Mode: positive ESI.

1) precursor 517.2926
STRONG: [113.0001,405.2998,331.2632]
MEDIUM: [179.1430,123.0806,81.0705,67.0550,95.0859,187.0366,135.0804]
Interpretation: Ion formula probably C26H46O8P+. Confidence 0.67. Collision energy 27.5.
Peak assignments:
405.2998 = C25H41O4+
331.2632 = C22H35O2+
187.0366 = C4H12O6P+
179.1430 = C12H19O+
135.0804 = C9H11O+
123.0806 = C8H11O+
113.0001 = CH6O4P+
95.0859 = C7H11+
81.0705 = C6H9+
67.0550 = C5H7+

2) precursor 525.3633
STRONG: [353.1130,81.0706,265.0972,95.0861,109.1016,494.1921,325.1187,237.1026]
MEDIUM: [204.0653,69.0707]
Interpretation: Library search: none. No formula scored well. Fragments with one fitting formula: 109.1016 C8H13+, 95.0861 C7H11+. Collision energy 27.5.

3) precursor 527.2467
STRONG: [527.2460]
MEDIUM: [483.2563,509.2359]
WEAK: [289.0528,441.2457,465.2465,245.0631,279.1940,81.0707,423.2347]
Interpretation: C24H40NaO11+; most likely C24H40O11 as [M+Na]+. No structure assigned. Confidence 0.83. Collision energy 27.5.
Peak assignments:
527.2460 = C24H40NaO11+ (precursor)
509.2359 = C24H38NaO10+
483.2563 = C23H40NaO9+
465.2465 = C23H38NaO8+
441.2457 = C21H38NaO8+
423.2347 = C21H36NaO7+
289.0528 = C9H14NaO9+
279.1940 = C15H28NaO3+
245.0631 = C8H14NaO7+
81.0707 = C6H9+

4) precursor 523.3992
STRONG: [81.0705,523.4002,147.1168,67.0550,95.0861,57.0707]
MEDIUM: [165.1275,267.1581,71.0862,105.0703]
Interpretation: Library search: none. No formula scored well. Fragments with one fitting formula: 165.1275 C11H17O+, 147.1168 C11H15+, 105.0703 C8H9+, 95.0861 C7H11+. Collision energy 27.5.

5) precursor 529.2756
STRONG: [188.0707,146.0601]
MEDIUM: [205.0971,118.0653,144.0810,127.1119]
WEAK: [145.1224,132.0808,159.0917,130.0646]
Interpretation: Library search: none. Formula candidates: C25H41N2O10+, score 0.70. If C25H41N2O10+: main product ions: 205.0971 C11H13N2O2+, 188.0707 C11H10NO2+, 159.0917 C10H11N2+, 146.0601 C9H8NO+, 145.1224 C8H17O2+, 144.0810 C10H10N+, 132.0808 C9H10N+, 127.1119 C8H15O+, 118.0653 C8H8N+. Collision energy 27.5.

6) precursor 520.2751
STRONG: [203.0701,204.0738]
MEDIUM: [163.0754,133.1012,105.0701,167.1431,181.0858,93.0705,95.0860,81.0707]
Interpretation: Ion formula probably C24H42NO11+. Confidence 0.58. Collision energy 27.5.
Peak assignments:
203.0701 = C12H11O3+
181.0858 = C10H13O3+
167.1431 = C11H19O+
163.0754 = C10H11O2+
133.1012 = C10H13+
105.0701 = C8H9+
95.0860 = C7H11+
93.0705 = C7H9+
81.0707 = C6H9+

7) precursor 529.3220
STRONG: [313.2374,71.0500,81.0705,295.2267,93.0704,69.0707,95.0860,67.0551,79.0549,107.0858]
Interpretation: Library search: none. No formula scored well. Fragments with one fitting formula: 107.0858 C8H11+, 95.0860 C7H11+, 93.0704 C7H9+. Collision energy 27.5.

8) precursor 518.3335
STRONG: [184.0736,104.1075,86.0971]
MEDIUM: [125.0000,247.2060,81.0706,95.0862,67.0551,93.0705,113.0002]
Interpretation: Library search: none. No formula scored well. Fragments with one fitting formula: 104.1075 C5H14NO+, 93.0705 C7H9+, 86.0971 C5H12N+. Collision energy 27.5.

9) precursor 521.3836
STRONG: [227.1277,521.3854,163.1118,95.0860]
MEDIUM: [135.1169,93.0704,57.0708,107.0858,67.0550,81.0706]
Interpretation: Ion formula probably C31H53O6+. Confidence 0.81. Collision energy 27.5.
Peak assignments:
521.3854 = C31H53O6+ (precursor)
227.1277 = C12H19O4+
163.1118 = C11H15O+
135.1169 = C10H15+
107.0858 = C8H11+
95.0860 = C7H11+
93.0704 = C7H9+
81.0706 = C6H9+
67.0550 = C5H7+
57.0708 = C4H9+

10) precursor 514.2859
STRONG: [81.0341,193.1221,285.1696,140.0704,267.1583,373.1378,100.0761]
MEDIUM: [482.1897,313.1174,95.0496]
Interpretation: Ion formula probably C22H44NO12+. Confidence 0.81. Collision energy 27.5.
Peak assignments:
193.1221 = C12H17O2+
95.0496 = C6H7O+
81.0341 = C5H5O+

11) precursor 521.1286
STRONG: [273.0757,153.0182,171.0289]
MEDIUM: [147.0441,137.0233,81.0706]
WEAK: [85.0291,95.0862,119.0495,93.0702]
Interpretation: [M+H]+ of C24H24O13; a weak lead is O=C(O)CC(=O)OCC1OC(Oc2cc(O)c3c(c2)OC(c2ccc(O)cc2)CC3=O)C(O)C(O)C1O or something close to it. Class: Flavonoids. Confidence 0.51. Collision energy 27.5.
Structure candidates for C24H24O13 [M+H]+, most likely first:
O=C(O)CC(=O)OCC1OC(Oc2cc(O)c3c(c2)OC(c2ccc(O)cc2)CC3=O)C(O)C(O)C1O: 0.18
other: 0.82
Peak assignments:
273.0757 = C15H13O5+
171.0289 = C7H7O5+
153.0182 = C7H5O4+
147.0441 = C9H7O2+
137.0233 = C7H5O3+
119.0495 = C8H7O+
95.0862 = C7H11+
93.0702 = C7H9+
85.0291 = C4H5O2+
81.0706 = C6H9+

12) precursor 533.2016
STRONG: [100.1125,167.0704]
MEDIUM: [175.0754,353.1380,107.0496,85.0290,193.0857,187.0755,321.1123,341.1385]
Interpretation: Composition C27H33O11+; not identified further. Confidence 1.00. Collision energy 27.5.
Peak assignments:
353.1380 = C21H21O5+
341.1385 = C20H21O5+
321.1123 = C20H17O4+
193.0857 = C11H13O3+
187.0755 = C12H11O2+
175.0754 = C11H11O2+
167.0704 = C9H11O3+
107.0496 = C7H7O+
85.0290 = C4H5O2+

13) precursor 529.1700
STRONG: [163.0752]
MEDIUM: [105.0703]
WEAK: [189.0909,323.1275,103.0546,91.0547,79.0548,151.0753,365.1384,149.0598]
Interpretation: Ion formula probably C27H29O11+. Confidence 0.78. Collision energy 27.5.
Peak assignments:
323.1275 = C20H19O4+
189.0909 = C12H13O2+
163.0752 = C10H11O2+
105.0703 = C8H9+
103.0546 = C8H7+

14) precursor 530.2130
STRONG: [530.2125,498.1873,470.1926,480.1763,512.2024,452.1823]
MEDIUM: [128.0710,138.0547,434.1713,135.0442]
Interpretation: Ion formula probably C26H32N3O9+. Confidence 0.57. Collision energy 27.5.
Peak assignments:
530.2125 = C26H32N3O9+ (precursor)
512.2024 = C26H30N3O8+
498.1873 = C25H28N3O8+
480.1763 = C25H26N3O7+
470.1926 = C24H28N3O7+
452.1823 = C24H26N3O6+
434.1713 = C24H24N3O5+
138.0547 = C7H8NO2+
135.0442 = C8H7O2+
128.0710 = C6H10NO2+

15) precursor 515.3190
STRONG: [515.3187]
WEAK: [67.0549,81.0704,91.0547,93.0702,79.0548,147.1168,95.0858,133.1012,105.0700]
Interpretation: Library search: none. No formula scored well. Fragments with one fitting formula: 147.1168 C11H15+, 133.1012 C10H13+, 105.0700 C8H9+, 95.0858 C7H11+, 93.0702 C7H9+, 91.0547 C7H7+, 81.0704 C6H9+, 79.0548 C6H7+. Collision energy 27.5.

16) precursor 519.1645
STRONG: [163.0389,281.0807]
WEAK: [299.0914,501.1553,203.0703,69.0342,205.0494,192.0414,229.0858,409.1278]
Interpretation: C29H27O9+; most likely C29H26O9 as [M+H]+. No structure assigned. Confidence 0.74. Collision energy 27.5.
Peak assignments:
501.1553 = C29H25O8+
299.0914 = C17H15O5+
281.0807 = C17H13O4+
203.0703 = C12H11O3+
163.0389 = C9H7O3+

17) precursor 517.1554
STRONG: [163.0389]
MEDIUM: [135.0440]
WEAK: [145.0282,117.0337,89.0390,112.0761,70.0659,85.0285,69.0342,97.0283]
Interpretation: [M+H]+ of C22H28O14; a weak lead is O=C(C=Cc1ccc(OC2OC(CO)C(O)C(O)C2O)c(O)c1)OC1CC(O)(C(=O)O)CC(O)C1O or something close to it. Confidence 0.52. Collision energy 27.5.
Structure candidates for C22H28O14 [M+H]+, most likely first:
O=C(C=Cc1ccc(OC2OC(CO)C(O)C(O)C2O)c(O)c1)OC1CC(O)(C(=O)O)CC(O)C1O: 0.13
4-O-(4-O-glucopyranosylcaffeoyl)quinic acid, O=C(C=Cc1ccc(OC2OC(CO)C(O)C(O)C2O)c(O)c1)OC1C(O)CC(O)(C(=O)O)CC1O: 0.06
other: 0.81
Peak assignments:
163.0389 = C9H7O3+
145.0282 = C9H5O2+
135.0440 = C8H7O2+
117.0337 = C8H5O+
89.0390 = C7H5+

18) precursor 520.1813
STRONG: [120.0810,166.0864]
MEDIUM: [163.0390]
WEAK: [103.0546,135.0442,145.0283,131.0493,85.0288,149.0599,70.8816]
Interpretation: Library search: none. Formula candidates: C25H30NO11+, score 0.87. If right, neutral C25H26O11, [M+NH4]+. If C25H30NO11+: main product ions: 166.0864 C9H12NO2+, 163.0390 C9H7O3+, 135.0442 C8H7O2+, 103.0546 C8H7+. Collision energy 27.5.

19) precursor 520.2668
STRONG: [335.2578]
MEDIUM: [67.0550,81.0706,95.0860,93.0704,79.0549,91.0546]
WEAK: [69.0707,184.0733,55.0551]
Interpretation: Ion formula probably C24H43NO9P+. Confidence 0.78. Collision energy 27.5.
Peak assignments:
335.2578 = C21H35O3+
184.0733 = C5H15NO4P+
95.0860 = C7H11+
93.0704 = C7H9+
91.0546 = C7H7+
81.0706 = C6H9+
79.0549 = C6H7+
69.0707 = C5H9+
67.0550 = C5H7+
55.0551 = C4H7+

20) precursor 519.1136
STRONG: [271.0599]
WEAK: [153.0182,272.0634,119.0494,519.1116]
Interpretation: Likely O=C(O)CC(=O)OCC1OC(Oc2cc(O)c3c(=O)cc(-c4ccc(O)cc4)oc3c2)C(O)C(O)C1O or a close isomer (C24H22O13, [M+H]+). Confidence 0.84. Collision energy 27.5.
Peak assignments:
519.1116 = C24H23O13+ (precursor)
271.0599 = C15H11O5+
153.0182 = C7H5O4+

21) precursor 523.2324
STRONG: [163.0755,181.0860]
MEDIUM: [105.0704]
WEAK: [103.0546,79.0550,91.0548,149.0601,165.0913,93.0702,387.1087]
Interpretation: C30H35O8+; most likely C30H34O8 as [M+H]+. No structure assigned. Confidence 0.73. Collision energy 27.5.
Peak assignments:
181.0860 = C10H13O3+
163.0755 = C10H11O2+
149.0601 = C9H9O2+
105.0704 = C8H9+
103.0546 = C8H7+
91.0548 = C7H7+
79.0550 = C6H7+

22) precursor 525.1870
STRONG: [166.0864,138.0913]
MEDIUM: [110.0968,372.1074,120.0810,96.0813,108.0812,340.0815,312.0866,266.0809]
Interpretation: Ion formula probably C27H29N2O9+. Confidence 0.66. Collision energy 27.5.
Peak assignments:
372.1074 = C19H18NO7+
340.0815 = C18H14NO6+
312.0866 = C17H14NO5+
266.0809 = C16H12NO3+
166.0864 = C9H12NO2+
138.0913 = C8H12NO+
120.0810 = C8H10N+
110.0968 = C7H12N+
108.0812 = C7H10N+
96.0813 = C6H10N+

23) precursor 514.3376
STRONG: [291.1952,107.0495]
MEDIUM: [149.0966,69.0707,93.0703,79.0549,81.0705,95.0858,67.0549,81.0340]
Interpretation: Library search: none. Formula candidates: C27H48NO8+, score 0.74. If C27H48NO8+: main product ions: 291.1952 C18H27O3+, 149.0966 C10H13O+, 107.0495 C7H7O+, 95.0858 C7H11+, 93.0703 C7H9+, 81.0705 C6H9+, 81.0340 C5H5O+, 79.0549 C6H7+, 69.0707 C5H9+, 67.0549 C5H7+. Collision energy 27.5.

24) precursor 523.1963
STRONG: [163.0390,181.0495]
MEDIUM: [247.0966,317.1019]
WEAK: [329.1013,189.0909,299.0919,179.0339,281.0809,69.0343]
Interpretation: Ion formula probably C29H31O9+. This spectrum alone may not be enough to confirm it. Confidence 0.64. Collision energy 27.5.
Peak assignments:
317.1019 = C17H17O6+
299.0919 = C17H15O5+
281.0809 = C17H13O4+
247.0966 = C14H15O4+
189.0909 = C12H13O2+
181.0495 = C9H9O4+
179.0339 = C9H7O4+
163.0390 = C9H7O3+
69.0343 = C4H5O+

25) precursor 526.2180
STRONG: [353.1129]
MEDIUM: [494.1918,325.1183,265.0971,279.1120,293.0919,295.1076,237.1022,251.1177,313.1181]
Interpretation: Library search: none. No formula scored well. Precursor loses CH4O to 494.1918. Collision energy 27.5.

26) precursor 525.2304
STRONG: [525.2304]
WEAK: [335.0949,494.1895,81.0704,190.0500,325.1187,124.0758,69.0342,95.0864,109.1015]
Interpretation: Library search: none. No formula scored well. Precursor loses CH5N to 494.1895. Fragments with one fitting formula: 124.0758 C7H10NO+, 109.1015 C8H13+, 81.0704 C6H9+. Collision energy 27.5.

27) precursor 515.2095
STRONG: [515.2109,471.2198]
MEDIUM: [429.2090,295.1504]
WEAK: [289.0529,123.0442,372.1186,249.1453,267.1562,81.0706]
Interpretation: Ion formula probably C22H36NaO12+. Confidence 0.83. Collision energy 27.5.
Peak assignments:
515.2109 = C22H36NaO12+ (precursor)
471.2198 = C21H36NaO10+
429.2090 = C19H34NaO9+
289.0529 = C9H14NaO9+
267.1562 = C13H24NaO4+
123.0442 = C7H7O2+
81.0706 = C6H9+

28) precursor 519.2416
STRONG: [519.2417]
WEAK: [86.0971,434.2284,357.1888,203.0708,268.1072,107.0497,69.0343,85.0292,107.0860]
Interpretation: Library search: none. No formula scored well. Precursor loses C6H10O5 to 357.1888. Fragments with one fitting formula: 107.0860 C8H11+, 107.0497 C7H7O+. Collision energy 27.5.

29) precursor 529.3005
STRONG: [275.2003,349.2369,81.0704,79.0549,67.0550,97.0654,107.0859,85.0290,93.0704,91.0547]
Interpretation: C27H45O10+; most likely C27H44O10 as [M+H]+. No structure assigned. Class: Fatty Acyls. Confidence 0.80. Collision energy 27.5.
Peak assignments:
349.2369 = C21H33O4+
275.2003 = C18H27O2+
107.0859 = C8H11+
97.0654 = C6H9O+
93.0704 = C7H9+
91.0547 = C7H7+
85.0290 = C4H5O2+
81.0704 = C6H9+
79.0549 = C6H7+
67.0550 = C5H7+

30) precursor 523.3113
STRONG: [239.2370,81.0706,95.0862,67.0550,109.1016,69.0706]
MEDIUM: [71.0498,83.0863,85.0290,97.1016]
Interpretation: Ion formula probably C25H47O11+. Confidence 0.74. Collision energy 27.5.
Peak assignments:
239.2370 = C16H31O+
109.1016 = C8H13+
97.1016 = C7H13+
95.0862 = C7H11+
85.0290 = C4H5O2+
83.0863 = C6H11+
81.0706 = C6H9+
71.0498 = C4H7O+
69.0706 = C5H9+
67.0550 = C5H7+

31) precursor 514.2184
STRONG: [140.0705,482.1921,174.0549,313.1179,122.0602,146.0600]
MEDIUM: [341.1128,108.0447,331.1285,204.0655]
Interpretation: Ion formula probably C26H32N3O8+. Confidence 0.59. Collision energy 27.5.
Peak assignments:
482.1921 = C25H28N3O7+
341.1128 = C18H17N2O5+
331.1285 = C17H19N2O5+
313.1179 = C17H17N2O4+
204.0655 = C11H10NO3+
174.0549 = C10H8NO2+
146.0600 = C9H8NO+
140.0705 = C7H10NO2+
122.0602 = C7H8NO+
108.0447 = C6H6NO+

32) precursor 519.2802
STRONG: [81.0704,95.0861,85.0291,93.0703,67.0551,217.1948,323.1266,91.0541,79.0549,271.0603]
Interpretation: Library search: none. No formula scored well. Fragments with one fitting formula: 95.0861 C7H11+, 93.0703 C7H9+, 91.0541 C7H7+, 81.0704 C6H9+. Collision energy 27.5.

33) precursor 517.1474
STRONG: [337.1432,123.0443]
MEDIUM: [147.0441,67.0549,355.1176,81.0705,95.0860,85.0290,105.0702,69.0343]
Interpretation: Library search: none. Formula candidates: C27H26NaO9+, score 0.12. Fragments with one fitting formula: 123.0443 C7H7O2+, 105.0702 C8H9+, 95.0860 C7H11+, 85.0290 C4H5O2+. Collision energy 27.5.

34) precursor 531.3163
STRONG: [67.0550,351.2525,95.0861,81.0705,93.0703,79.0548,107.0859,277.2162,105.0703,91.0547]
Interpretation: A weak lead: MGMG 18:3;O, C27H46O10, [M+H]+. Confidence 0.52. Collision energy 27.5.
Peak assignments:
351.2525 = C21H35O4+
277.2162 = C18H29O2+
107.0859 = C8H11+
105.0703 = C8H9+
95.0861 = C7H11+
93.0703 = C7H9+
91.0547 = C7H7+
81.0705 = C6H9+
79.0548 = C6H7+
67.0550 = C5H7+

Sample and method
Organism listed for the study: Morus alba
Instrument: Q Exactive
Data set: Reference metabolome of Morus alba, several tissues, redundant spectra removed
